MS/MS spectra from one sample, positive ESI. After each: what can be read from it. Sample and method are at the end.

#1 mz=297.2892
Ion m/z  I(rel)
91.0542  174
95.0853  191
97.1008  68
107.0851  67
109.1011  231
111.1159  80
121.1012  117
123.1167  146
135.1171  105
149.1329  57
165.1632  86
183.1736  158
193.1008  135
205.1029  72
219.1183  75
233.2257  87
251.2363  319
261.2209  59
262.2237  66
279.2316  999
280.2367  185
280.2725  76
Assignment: Low-mass fragments fit 165.1632 C12H21+, 123.1167 C9H15+, 109.1011 C8H13+, 97.1008 C7H13+, 95.0853 C7H11+, 91.0542 C7H7+. Possible markers: 91.0542 (benzyl or tropylium). It comes off at 18.0 min.

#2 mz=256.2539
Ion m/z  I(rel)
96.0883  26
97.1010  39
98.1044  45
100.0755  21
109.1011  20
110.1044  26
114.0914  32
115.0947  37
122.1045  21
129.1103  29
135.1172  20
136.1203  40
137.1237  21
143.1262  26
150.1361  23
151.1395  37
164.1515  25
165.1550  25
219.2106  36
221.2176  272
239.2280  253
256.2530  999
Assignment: Losses from the precursor: NH3 to 239.2280, H2O + NH3 to 221.2176. It comes off at 19.6 min.

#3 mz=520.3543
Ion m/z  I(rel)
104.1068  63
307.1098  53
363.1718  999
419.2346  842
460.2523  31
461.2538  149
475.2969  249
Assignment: Losses from the precursor: C2H7N to 475.2969. Assigned ions: 419.2346 C24H36O4P+, 363.1718 C20H28O4P+. [M+NH4]+ of C30H47O4P; best candidate, uncertain: bis(2,4-ditert-butylphenyl) ethyl phosphate, CCOP(=O)(Oc1ccc(C(C)(C)C)cc1C(C)(C)C)Oc1ccc(C(C)(C)C)cc1C(C)(C)C. Confidence 0.63. It comes off at 19.1 min.
Candidates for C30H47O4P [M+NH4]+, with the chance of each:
bis(2,4-ditert-butylphenyl) ethyl phosphate, CCOP(=O)(Oc1ccc(C(C)(C)C)cc1C(C)(C)C)Oc1ccc(C(C)(C)C)cc1C(C)(C)C, p=0.63
other, p=0.37

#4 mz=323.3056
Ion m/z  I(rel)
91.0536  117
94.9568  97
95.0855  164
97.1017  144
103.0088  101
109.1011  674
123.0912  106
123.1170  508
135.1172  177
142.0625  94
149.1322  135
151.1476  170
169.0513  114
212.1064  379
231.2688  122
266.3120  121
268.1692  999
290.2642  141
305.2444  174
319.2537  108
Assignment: Ion formula probably C20H39N2O+. This scan alone may not settle the call. It comes off at 18.1 min.

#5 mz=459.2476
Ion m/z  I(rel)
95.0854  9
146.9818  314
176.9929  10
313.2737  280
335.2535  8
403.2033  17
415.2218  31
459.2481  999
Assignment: Fragments: 415.2218 C19H37NaO6P+, 313.2737 C19H37O3+, 146.9818 C2H5NaO4P+. [M+Na]+ of C21H41O7P; a weak lead is C=COP(=O)(O)OCC(O)COC(=O)CCCCCCCCCCCCCCC or something close to it. Confidence 0.51. It comes off at 19.0 min.
Candidates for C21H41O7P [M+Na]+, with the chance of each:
C=COP(=O)(O)OCC(O)COC(=O)CCCCCCCCCCCCCCC, p=0.25
CCCCCCCCCCCCCCCC(=O)OCC(O)COP1(=O)OCCO1 (in silico), p=0.10
other, p=0.65

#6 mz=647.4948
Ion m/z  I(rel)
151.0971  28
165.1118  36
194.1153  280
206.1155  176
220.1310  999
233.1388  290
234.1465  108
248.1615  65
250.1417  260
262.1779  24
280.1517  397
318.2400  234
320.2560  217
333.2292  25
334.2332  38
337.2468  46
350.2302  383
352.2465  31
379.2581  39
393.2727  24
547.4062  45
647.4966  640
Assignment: Main product ions: 350.2302 C18H33NNaO4+, 280.1517 C13H23NNaO4+, 233.1388 C11H21O5+, 220.1310 C11H19NNaO2+. Likely formula C36H68N2O6 ([M+Na]+, ion C36H68N2NaO6+). Confidence 0.76. It comes off at 18.8 min.

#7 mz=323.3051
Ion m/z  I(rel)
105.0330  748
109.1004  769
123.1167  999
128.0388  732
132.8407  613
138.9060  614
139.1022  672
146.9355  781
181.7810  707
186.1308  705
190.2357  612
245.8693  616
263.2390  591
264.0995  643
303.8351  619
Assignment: Assigned ions: 123.1167 C9H15+, 109.1004 C8H13+, 105.0330 C7H5O+. Ion formula probably C20H39N2O+. It comes off at 19.3 min.

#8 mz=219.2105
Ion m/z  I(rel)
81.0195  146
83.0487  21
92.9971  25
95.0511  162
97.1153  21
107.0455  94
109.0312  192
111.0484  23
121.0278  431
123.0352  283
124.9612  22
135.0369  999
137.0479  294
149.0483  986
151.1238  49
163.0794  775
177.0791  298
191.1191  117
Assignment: The ion is C16H27+. This scan alone may not settle the call. Some main peaks are unassigned, so the spectrum may be mixed. It comes off at 19.5 min.

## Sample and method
Organism or sample type: Homo sapiens
Acquired on: LTQ Orbitrap Velos
Preparation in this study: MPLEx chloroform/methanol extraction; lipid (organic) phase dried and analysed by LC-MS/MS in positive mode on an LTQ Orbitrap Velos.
Method: lipidomics, positive mode
Treatment: MERS-CoV delta35 mutant infection
Material: Calu-3 2B4 cells
Time: 7 hours
Study: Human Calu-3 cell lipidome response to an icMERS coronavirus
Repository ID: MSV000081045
